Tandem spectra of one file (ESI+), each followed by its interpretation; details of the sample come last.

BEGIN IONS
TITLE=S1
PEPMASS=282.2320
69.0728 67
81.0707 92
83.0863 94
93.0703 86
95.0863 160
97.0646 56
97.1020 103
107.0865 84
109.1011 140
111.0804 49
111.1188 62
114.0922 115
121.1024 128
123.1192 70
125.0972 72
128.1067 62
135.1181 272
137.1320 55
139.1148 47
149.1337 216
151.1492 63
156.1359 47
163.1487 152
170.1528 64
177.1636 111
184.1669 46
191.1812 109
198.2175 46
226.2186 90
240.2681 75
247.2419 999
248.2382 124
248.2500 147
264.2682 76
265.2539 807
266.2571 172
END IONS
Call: Small ions: 81.0707 C6H9+. No formula scored well. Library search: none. Retention time: 416 s.

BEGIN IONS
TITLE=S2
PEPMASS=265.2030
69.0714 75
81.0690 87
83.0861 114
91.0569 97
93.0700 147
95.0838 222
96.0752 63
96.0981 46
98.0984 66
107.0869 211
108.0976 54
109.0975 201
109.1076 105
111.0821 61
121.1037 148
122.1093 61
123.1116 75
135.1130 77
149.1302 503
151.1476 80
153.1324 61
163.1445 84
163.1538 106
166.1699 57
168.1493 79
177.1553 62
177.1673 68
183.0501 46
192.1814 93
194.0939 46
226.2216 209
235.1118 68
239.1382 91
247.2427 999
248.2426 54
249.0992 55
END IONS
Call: Small ions: 168.1493 C9H18N3+. No formula scored well. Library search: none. Retention time: 417 s.

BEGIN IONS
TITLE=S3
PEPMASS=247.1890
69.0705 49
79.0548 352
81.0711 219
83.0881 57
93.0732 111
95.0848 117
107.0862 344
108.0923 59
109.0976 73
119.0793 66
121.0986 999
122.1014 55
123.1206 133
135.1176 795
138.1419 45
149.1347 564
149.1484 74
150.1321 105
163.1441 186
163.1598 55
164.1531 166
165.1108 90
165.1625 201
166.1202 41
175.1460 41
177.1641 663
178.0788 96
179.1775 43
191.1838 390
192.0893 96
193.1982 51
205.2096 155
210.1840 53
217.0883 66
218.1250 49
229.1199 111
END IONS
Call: No formula scored well. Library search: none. Retention time: 417 s.

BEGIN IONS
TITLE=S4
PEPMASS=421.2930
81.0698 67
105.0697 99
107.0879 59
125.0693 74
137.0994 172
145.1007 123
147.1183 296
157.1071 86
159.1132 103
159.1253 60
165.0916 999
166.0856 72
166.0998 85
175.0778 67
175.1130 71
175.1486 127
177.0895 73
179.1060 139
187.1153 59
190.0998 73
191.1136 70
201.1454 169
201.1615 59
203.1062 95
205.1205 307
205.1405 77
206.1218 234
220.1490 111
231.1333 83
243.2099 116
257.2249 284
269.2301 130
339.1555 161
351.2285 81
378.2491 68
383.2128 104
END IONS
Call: Small ions: 159.1132 C7H15N2O2+, 105.0697 C8H9+, 81.0698 C6H9+. No formula scored well. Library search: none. Retention time: 417 s.

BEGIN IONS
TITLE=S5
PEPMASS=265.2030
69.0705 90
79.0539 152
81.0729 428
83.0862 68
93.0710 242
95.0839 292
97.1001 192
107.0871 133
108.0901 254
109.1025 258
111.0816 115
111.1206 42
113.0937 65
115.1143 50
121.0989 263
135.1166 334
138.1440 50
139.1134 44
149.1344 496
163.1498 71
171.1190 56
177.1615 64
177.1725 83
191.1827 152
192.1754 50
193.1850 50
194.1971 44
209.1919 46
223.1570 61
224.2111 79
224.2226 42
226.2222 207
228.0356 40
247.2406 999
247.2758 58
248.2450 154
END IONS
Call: No formula scored well. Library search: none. Retention time: 417 s.

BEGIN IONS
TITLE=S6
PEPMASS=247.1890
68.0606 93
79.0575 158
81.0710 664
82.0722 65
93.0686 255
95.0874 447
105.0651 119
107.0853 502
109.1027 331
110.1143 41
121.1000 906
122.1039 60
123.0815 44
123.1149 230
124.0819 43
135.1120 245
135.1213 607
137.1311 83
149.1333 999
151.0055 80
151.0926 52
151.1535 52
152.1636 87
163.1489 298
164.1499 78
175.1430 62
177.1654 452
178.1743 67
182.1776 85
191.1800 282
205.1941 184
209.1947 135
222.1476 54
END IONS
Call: No formula scored well. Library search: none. Retention time: 417 s.

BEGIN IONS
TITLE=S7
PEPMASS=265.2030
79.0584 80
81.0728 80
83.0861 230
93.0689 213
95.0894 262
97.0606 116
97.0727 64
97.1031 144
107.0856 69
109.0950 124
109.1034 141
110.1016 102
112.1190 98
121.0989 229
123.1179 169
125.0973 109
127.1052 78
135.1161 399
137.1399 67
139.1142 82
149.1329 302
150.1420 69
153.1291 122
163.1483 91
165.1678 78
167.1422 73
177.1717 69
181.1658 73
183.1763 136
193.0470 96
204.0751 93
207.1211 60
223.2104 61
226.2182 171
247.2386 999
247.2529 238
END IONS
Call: No formula scored well. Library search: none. Retention time: 418 s.

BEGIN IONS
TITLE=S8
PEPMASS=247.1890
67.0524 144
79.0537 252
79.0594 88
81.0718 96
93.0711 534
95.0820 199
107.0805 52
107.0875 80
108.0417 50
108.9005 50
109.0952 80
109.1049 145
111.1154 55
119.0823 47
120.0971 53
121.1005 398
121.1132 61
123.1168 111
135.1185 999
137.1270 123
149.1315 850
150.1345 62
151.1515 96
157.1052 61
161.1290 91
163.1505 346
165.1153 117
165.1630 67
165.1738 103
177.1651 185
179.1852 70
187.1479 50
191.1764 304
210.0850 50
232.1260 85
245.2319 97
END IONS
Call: No formula scored well. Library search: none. Retention time: 418 s.

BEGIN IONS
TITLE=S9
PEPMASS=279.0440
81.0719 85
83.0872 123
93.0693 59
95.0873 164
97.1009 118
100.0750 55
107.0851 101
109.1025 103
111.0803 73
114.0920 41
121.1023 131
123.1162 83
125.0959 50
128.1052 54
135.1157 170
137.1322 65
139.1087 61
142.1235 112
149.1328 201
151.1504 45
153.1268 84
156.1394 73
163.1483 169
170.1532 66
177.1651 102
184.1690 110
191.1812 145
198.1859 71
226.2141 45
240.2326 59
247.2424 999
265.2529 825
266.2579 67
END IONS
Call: Small ions: 93.0693 C7H9+. No formula scored well. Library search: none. Retention time: 420 s.

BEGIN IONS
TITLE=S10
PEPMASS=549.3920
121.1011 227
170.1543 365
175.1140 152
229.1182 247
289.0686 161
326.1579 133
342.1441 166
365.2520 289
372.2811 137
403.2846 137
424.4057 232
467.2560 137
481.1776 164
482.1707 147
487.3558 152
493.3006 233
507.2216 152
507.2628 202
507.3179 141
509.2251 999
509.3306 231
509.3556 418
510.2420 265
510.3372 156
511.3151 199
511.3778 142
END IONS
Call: Small ions: 170.1543 C10H20NO+, 121.1011 C9H13+. No formula scored well. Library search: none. Retention time: 420 s.

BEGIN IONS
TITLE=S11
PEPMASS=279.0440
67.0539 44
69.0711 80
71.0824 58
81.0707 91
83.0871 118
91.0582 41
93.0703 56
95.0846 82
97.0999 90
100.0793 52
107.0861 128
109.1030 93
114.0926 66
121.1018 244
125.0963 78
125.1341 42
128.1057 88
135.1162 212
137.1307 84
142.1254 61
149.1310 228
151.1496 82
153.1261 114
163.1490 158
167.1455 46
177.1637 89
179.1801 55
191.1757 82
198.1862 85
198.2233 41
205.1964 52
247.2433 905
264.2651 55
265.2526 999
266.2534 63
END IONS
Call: Small ions: 93.0703 C7H9+, 81.0707 C6H9+. No formula scored well. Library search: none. Retention time: 421 s.

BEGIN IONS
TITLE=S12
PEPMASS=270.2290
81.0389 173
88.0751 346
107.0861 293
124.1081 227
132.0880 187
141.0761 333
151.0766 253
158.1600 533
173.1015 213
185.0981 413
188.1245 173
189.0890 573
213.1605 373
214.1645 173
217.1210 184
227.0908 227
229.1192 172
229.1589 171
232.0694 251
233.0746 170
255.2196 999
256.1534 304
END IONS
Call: No formula scored well. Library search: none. Retention time: 421 s.

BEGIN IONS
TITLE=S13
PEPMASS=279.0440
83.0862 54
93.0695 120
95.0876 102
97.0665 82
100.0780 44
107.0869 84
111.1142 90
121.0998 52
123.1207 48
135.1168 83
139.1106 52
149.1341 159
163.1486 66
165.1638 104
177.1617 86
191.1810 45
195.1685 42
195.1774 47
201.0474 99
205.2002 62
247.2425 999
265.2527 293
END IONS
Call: Small ions: 93.0695 C7H9+. No formula scored well. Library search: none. Retention time: 422 s.

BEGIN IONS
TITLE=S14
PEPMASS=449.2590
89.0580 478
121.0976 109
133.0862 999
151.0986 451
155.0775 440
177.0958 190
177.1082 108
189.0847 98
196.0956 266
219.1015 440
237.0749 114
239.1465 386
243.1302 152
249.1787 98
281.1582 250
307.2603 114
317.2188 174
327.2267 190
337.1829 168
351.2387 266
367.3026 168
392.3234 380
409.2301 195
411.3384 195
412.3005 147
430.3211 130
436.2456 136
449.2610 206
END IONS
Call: Small ions: 133.0862 C6H13O3+, 121.0976 C4H13N2O2+. No formula scored well. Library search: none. Retention time: 424 s.

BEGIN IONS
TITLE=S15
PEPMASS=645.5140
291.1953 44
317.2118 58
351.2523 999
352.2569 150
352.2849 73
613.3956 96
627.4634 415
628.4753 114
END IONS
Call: Tentative composition C40H69O6+. A better scan would help confirm this. Retention time: 424 s.
Fragment ions: 291.1953 C18H27O3+; 317.2118 C20H29O3+; 351.2523 C21H35O4+

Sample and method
Organism or sample type: Lecanicillium psalliotae
Instrument: Xevo TQ MS
Strain: H35
Medium: oats
Dataset: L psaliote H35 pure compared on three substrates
